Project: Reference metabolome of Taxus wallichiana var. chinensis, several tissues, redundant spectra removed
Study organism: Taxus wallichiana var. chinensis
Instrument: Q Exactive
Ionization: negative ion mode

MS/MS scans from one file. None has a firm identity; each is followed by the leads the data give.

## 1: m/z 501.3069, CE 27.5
427.3137 5
321.2443 100 C20H33O3-
303.2319 12
221.1542 12 C14H21O2-
179.0569 9 C6H11O6-
113.8892 6
96.9596 6
89.0245 22 C3H5O3-
71.0138 19 C3H3O2-
59.0138 31 C2H3O2-
Identity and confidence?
Ion formula probably C26H45O9-. Class: Fatty Acyls. Estimated probability 0.81.

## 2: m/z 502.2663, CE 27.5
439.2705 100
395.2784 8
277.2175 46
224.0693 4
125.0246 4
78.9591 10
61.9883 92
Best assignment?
Formula candidates: C24H40NO10-, score 0.81. Under C24H40NO10-: assigned ions: 277.2175 C18H29O2-, 125.0246 C6H5O3-.

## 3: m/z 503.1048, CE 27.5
503.1032 100 C20H23O15- precursor
367.0677 26 C16H15O10-
247.0246 14 C12H7O6-
219.0300 13 C11H7O5-
208.0015 83
178.9986 14
173.0455 53 C7H9O5-
167.0352 12 C8H7O4-
152.0115 33 C7H4O4-•
135.0301 12 C4H7O5-
Annotation?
Likely formula C20H24O15 ([M-H]-, ion C20H23O15-). Estimated probability 0.71.

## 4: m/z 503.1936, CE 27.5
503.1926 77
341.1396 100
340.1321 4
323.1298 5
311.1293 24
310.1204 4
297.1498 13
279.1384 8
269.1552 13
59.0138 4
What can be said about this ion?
Formula candidates: C27H27N4O6-, score 0.41.

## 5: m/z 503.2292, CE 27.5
503.2248 8 C27H35O9- precursor
427.1761 7 C24H27O7- loss of C3H8O2
381.1919 100 C20H29O7-
305.1395 13 C17H21O5-
199.1123 7 C14H15O-
121.0295 67 C7H5O2-
87.0087 7 C3H3O3-
73.0294 6 C3H5O2-
71.0137 6 C3H3O2-
59.0137 7 C2H3O2-
Which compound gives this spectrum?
Ion formula probably C27H35O9-. Estimated probability 0.85.

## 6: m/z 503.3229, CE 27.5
503.3232 100 C26H47O9- precursor
341.1393 12
297.1501 12
113.0243 12 C5H5O3-
101.0243 20 C4H5O3-
89.0243 6 C3H5O3-
85.0295 16 C4H5O2-
73.0294 11 C3H5O2-
71.0138 24 C3H3O2-
59.0139 21 C2H3O2-
Which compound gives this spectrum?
Likely formula C26H48O9 ([M-H]-, ion C26H47O9-). Estimated probability 0.86.

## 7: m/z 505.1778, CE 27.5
191.0562 100 C7H11O6-
163.0612 6 C6H11O5-
85.0296 4
Identity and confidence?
Ion formula probably C18H33O16-. Estimated probability 0.83.

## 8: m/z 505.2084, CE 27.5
505.2084 100 C26H33O10- precursor
359.1503 16 C20H23O6-
344.1259 16 C19H20O6-•
341.1378 8
326.1166 15 C19H18O5-•
313.1080 5 C18H17O5-
311.0937 12 C18H15O5-
89.0244 5 C3H5O3-
71.0139 9 C3H3O2-
59.0139 39 C2H3O2-
Which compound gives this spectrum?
Tentatively Aviculin, COc1cc(C2c3cc(O)c(OC)cc3CC(CO)C2COC2OC(C)C(O)C(O)C2O)ccc1O or a related isomer (C26H34O10, [M-H]-). Estimated probability 0.52.
Ranked candidates for C26H34O10 [M-H]-: Aviculin, COc1cc(C2c3cc(O)c(OC)cc3CC(CO)C2COC2OC(C)C(O)C(O)C2O)ccc1O (18%); COc1cc(C2c3cc(O)c(OC)cc3CC(COC3OC(C)C(O)C(O)C3O)C2CO)ccc1O (in silico) (6%); none of these (76%)

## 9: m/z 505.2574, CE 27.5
505.2595 68 C24H42O9P- precursor
431.2813 4
347.1492 7
313.2360 3
277.2174 100 C18H29O2-
191.0351 41 C10H7O4-
176.0114 16
152.9960 21 C3H6O5P-
150.0318 3
78.9592 3
Identity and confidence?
Likely the lipid LPG 18:3 (C24H43O9P, [M-H]-). Estimated probability 0.79.

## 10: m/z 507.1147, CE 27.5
507.1149 88 C23H23O13- precursor
447.2240 50
345.0620 43 C17H13O8-
344.0540 56 C17H12O8-•
330.0382 50 C16H10O8-•
329.0305 100 C16H9O8-
315.0146 18
301.0360 14 C15H9O7-
101.0244 19 C4H5O3-
71.0138 20 C3H3O2-
Which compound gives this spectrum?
[M-H]- of C23H24O13; probably Syringetin-3-O-glucoside, COc1cc(-c2oc3cc(O)cc(O)c3c(=O)c2OC2OC(CO)C(O)C(O)C2O)cc(OC)c1O or a near isomer. Estimated probability 0.82.

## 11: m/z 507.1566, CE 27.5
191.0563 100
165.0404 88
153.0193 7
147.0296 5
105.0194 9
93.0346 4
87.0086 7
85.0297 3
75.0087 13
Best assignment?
Small ions: 105.0194 C3H5O4-, 87.0086 C3H3O3-, 75.0087 C2H3O3-.

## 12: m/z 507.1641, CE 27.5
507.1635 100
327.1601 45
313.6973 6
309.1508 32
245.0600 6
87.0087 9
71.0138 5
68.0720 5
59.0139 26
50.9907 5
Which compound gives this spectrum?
Small ions: 87.0087 C3H3O3-, 71.0138 C3H3O2-, 59.0139 C2H3O2-.

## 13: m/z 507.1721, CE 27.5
191.0562 100 C7H11O6-
85.0294 3
Identity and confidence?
Ion formula probably C21H31O14-. Estimated probability 0.54.

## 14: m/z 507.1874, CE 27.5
489.1768 24 C25H29O10- loss of H2O
474.1537 13 C24H26O10-•
327.1243 65 C19H19O5-
312.1008 100 C18H16O5-•
311.0932 15 C18H15O5-
296.1054 25 C18H16O4-•
284.1044 14
89.0244 22 C3H5O3-
71.0138 21 C3H3O2-
59.0138 29 C2H3O2-
Which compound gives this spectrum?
Tentatively 4,7'-Epoxy-3'-methoxy-4',5,9,9'-lignanetetrol 9'-glucoside, COc1cc(C2Oc3c(O)cc(CCCO)cc3C2COC2OC(CO)C(O)C(O)C2O)ccc1O or a related isomer (C25H32O11, [M-H]-). Estimated probability 0.51.

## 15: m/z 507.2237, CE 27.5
121.0296 100 C7H5O2-
Annotation?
Likely formula C26H36O10 ([M-H]-, ion C26H35O10-). Class: Prenol lipids. Estimated probability 0.72.

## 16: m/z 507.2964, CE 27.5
507.2966 41 C28H43O8- precursor
163.0401 100 C9H7O3-
119.0502 97 C8H7O-
Identity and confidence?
Likely formula C28H44O8 ([M-H]-, ion C28H43O8-). Estimated probability 0.72.

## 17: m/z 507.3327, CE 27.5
507.3286 18 C29H47O7- precursor
345.1703 13
177.0195 7 C9H5O4-
59.0139 100 C2H3O2-
Identity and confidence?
Ion formula probably C29H47O7-. Estimated probability 0.77.

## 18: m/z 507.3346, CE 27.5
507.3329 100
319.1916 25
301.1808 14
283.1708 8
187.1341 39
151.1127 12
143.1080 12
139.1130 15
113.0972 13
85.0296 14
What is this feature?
Small ions: 151.1127 C10H15O-, 143.1080 C8H15O2-, 139.1130 C9H15O-, 113.0972 C7H13O-, 85.0296 C4H5O2-.

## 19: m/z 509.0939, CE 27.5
433.0775 9 C20H17O11- loss of C2H4O3
361.0934 19 C18H17O8-
289.0729 6 C15H13O6-
205.0506 3
125.0249 4
118.9985 100 C3H3O5-
109.0295 7 C6H5O2-
100.9877 3
75.0088 30 C2H3O3-
72.9931 16 C2HO3-
Identity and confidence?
Likely formula C22H22O14 ([M-H]-, ion C22H21O14-). Estimated probability 0.84.

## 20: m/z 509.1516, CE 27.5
167.0349 100 C8H7O4-
165.0404 4
Identity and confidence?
Likely formula C20H30O15 ([M-H]-, ion C20H29O15-). Estimated probability 0.72.

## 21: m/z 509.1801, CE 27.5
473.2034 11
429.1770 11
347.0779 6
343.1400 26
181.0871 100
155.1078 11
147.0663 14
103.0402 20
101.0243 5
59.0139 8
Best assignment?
Mass differences fit HCl to 473.2034. Small ions: 155.1078 C9H15O2-, 147.0663 C6H11O4-, 103.0402 C4H7O3-, 59.0139 C2H3O2-.

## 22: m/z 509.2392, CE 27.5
509.2341 10 C26H37O10- precursor
347.1853 4
329.1761 13 C20H25O4-
59.0138 100 C2H3O2-
Identity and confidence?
Likely formula C26H38O10 ([M-H]-, ion C26H37O10-). Class: Prenol lipids. Estimated probability 0.90.
Ranked candidates for C26H38O10 [M-H]-: CC(=O)OC1C2=C(CO)C(O)CCC2(C)C(OC(C)=O)C(OC(C)=O)C2(O)C(C)C(=O)CC1C2(C)C (15%); none of these (85%)

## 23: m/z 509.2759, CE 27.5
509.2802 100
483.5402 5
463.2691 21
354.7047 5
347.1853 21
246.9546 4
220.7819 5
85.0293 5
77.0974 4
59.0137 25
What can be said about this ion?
Small ions: 85.0293 C4H5O2-, 59.0137 C2H3O2-.

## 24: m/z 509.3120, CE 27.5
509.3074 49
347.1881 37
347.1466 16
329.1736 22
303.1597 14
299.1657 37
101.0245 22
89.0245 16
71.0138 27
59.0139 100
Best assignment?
Small ions: 101.0245 C4H5O3-, 89.0245 C3H5O3-, 71.0138 C3H3O2-, 59.0139 C2H3O2-.

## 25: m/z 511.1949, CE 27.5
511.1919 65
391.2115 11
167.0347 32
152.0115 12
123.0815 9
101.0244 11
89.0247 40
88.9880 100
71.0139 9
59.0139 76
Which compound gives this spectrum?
Small ions: 123.0815 C8H11O-, 101.0244 C4H5O3-, 89.0247 C3H5O3-, 71.0139 C3H3O2-, 59.0139 C2H3O2-. Formula candidates: C32H31O4S-, score 0.18.

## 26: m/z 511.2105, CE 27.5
475.2340 40 C26H35O8- loss of HCl
313.1811 100 C20H25O3-
111.0088 4 C5H3O3-
Best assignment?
Likely formula C26H36O8 ([M+Cl]-, ion C26H36ClO8-). Estimated probability 0.80.

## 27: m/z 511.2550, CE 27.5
465.8774 4
299.0557 5
221.1170 5
186.0982 5
167.0346 11 C8H7O4-
164.0117 5
153.0198 6 C7H5O4-
127.1307 4
59.0139 100 C2H3O2-
Annotation?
Ion formula probably C26H39O10-. Estimated probability 0.82.

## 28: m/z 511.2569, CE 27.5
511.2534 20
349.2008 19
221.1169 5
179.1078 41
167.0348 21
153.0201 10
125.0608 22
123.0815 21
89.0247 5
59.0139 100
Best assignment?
Small ions: 167.0348 C8H7O4-, 125.0608 C7H9O2-, 123.0815 C8H11O-, 59.0139 C2H3O2-.

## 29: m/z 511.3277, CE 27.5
511.3271 40 C28H47O8- precursor
181.0872 55 C10H13O3-
167.0714 14 C9H11O3-
167.0352 38 C8H7O4-
125.0245 19 C6H5O3-
123.0450 15 C7H7O2-
101.0244 20 C4H5O3-
71.0138 20 C3H3O2-
61.9883 71
59.0139 100 C2H3O2-
Which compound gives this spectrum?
Ion formula probably C28H47O8-. Estimated probability 0.82.

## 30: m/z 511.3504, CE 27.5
451.3294 100 C24H43N4O4- loss of C2H4O2
433.3175 15 C24H41N4O3- loss of C2H6O3
337.2606 5
225.1605 14 C12H21N2O2-
224.1766 4 C12H22N3O-
207.1501 5 C12H19N2O-
130.0875 9 C6H12NO2-
112.0769 6 C6H10NO-
59.0139 31 C2H3O2-
Which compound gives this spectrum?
Ion formula probably C26H47N4O6-. Class: Lactams. Estimated probability 0.85.

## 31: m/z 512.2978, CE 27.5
512.2984 7 C25H42N3O8- precursor
468.2723 20 C23H38N3O7- loss of C2H4O
450.2628 17
424.2458 44 C21H34N3O6- loss of C4H8O2
244.0935 12 C9H14N3O5-
226.0831 7 C9H12N3O4-
144.0782 9 C5H10N3O2-
129.0670 31 C5H9N2O2-
113.0357 100 C4H5N2O2-
112.0404 65 C5H6NO2-
Annotation?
Ion formula probably C25H42N3O8-. Estimated probability 0.75.
Ranked candidates for C25H43N3O8 [M-H]-: Eucalactam B, CCC(C)C1OC(=O)CNC(=O)CNC(=O)C(C(C)O)NC(=O)C(C)C(O)CC(O)CCC=CC1C (18%); none of these (82%)

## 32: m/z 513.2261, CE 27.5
477.2498 48 C26H37O8- loss of HCl
315.1968 100 C20H27O3-
Which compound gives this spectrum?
Likely formula C26H38O8 ([M+Cl]-, ion C26H38ClO8-). Estimated probability 0.83.
Ranked candidates for C26H38O8 [M+Cl]-: C=Cc1c(C)c(O)cc2c1CCC1C2(C)CCC(O)C1(C)COC1OC(CO)C(O)C(O)C1O (37%); none of these (63%)

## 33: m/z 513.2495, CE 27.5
121.0295 100 C7H5O2-
What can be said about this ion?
Likely formula C29H38O8 ([M-H]-, ion C29H37O8-). Estimated probability 0.77.
Ranked candidates for C28H36O6 [M+HCOO]-: CC(=O)C1CCC2(O)C3(O)CC=C4CC(O)CCC4(C)C3CC(OC(=O)c3ccccc3)C12C (10%); calotropone, CC(=O)C1(O)CCC2(O)C3CC=C4CC(O)CCC4(C)C3CC(OC(=O)c3ccccc3)C12C (5%); none of these (85%)

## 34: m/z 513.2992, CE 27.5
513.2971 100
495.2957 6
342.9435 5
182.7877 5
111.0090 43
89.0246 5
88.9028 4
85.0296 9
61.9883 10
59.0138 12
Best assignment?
Small ions: 111.0090 C5H3O3-, 89.0246 C3H5O3-, 85.0296 C4H5O2-, 59.0138 C2H3O2-.
